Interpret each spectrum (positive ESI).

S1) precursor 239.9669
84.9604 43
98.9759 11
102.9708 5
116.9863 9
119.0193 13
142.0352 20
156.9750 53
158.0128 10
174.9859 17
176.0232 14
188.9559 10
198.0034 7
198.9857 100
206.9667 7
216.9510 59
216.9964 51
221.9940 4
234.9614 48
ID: Likely inorganic or metal-containing ion. Confidence 0.80. It comes off at 0.4 min.

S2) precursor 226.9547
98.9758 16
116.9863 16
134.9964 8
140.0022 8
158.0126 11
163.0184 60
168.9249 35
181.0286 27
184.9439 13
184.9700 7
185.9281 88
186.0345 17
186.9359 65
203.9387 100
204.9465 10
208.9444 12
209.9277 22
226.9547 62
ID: Likely inorganic or metal-containing ion. Confidence 0.80. It comes off at 0.3 min.

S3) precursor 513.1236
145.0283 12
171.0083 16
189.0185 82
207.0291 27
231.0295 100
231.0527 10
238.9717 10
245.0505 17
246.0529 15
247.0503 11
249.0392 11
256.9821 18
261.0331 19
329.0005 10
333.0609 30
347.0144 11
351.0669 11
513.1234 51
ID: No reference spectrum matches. Candidate ion formulas, none certain: C16H26N4O13P+ (score 0.20, explains 100%). Losses from the precursor: C6H12O6 to 333.0609, C12H20O10 to 189.0185. It comes off at 0.5 min.

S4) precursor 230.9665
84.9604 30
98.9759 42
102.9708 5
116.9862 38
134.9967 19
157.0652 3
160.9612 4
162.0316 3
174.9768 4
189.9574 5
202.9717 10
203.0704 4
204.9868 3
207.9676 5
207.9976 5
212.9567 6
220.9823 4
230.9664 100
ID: Likely inorganic or metal-containing ion. Confidence 0.80. It comes off at 0.4 min.

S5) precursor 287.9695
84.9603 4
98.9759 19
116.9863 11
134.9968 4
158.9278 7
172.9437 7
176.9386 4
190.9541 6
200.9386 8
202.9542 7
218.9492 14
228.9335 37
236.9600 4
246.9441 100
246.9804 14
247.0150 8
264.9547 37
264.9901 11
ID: Likely inorganic or metal-containing ion. Confidence 0.80. It comes off at 0.4 min.

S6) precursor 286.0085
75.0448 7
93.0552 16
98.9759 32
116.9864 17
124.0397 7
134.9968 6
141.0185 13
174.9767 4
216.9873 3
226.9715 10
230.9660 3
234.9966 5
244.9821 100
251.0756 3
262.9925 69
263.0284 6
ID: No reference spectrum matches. Formula: undetermined. By mass alone: 75.0448 C3H7O2+. It comes off at 0.4 min.

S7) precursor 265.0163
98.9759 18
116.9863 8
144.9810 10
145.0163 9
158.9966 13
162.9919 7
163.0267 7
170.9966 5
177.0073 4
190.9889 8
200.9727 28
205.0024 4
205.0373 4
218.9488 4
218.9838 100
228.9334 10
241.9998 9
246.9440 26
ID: Reads as calcium adduct ion (CaC6H13N2O5S+). Confidence 0.61. It comes off at 0.4 min.

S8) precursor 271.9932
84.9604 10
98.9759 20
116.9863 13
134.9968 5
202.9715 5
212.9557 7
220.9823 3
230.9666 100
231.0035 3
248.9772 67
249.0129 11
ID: Likely inorganic or metal-containing ion. Confidence 0.80. It comes off at 0.4 min.

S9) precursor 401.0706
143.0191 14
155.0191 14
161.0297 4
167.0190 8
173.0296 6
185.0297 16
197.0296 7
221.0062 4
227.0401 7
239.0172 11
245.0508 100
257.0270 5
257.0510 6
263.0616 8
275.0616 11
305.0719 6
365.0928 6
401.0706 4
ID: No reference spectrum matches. Candidate ion formulas, none certain: C10H18N4O11P+ (score 0.19, explains 90%). Losses from the precursor: C6H10O5 to 239.0172. It comes off at 0.4 min.

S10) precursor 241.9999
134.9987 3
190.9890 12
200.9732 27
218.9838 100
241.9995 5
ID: Likely inorganic or metal-containing ion. Confidence 0.80. It comes off at 0.4 min.

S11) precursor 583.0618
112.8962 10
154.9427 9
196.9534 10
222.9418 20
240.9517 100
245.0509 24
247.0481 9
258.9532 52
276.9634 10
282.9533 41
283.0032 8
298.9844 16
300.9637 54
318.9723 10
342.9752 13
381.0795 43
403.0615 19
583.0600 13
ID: Likely inorganic or metal-containing ion. Confidence 0.80. It comes off at 0.4 min.

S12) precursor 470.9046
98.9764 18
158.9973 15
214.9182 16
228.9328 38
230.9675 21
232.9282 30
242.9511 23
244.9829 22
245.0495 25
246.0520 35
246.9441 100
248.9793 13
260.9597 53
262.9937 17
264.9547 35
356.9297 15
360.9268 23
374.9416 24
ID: Likely inorganic or metal-containing ion. Confidence 0.65. It comes off at 0.4 min.

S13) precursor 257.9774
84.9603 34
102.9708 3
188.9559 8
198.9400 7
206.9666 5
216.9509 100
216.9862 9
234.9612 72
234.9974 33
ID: Likely inorganic or metal-containing ion. Confidence 0.80. It comes off at 0.4 min.

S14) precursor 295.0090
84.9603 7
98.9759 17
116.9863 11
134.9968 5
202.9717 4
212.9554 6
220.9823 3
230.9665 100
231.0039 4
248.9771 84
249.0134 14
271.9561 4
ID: Likely inorganic or metal-containing ion. Confidence 0.80. It comes off at 0.4 min.

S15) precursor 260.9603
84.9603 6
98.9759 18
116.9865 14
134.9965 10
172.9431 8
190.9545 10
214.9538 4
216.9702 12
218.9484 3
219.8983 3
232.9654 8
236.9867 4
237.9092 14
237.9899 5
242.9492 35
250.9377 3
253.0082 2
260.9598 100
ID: Likely inorganic or metal-containing ion. Confidence 0.80. It comes off at 0.3 min.

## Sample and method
Sample origin: Psychotria insularum
Instrument: Q Exactive
Preparation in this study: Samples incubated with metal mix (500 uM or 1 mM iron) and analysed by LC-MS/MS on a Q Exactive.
Material: leaf extract
Treatment: no metal added
Title: 10142020 Fe binding compounds
Tags: psychotria insularum, leaf extract, iron-binding, flavonol glycosides
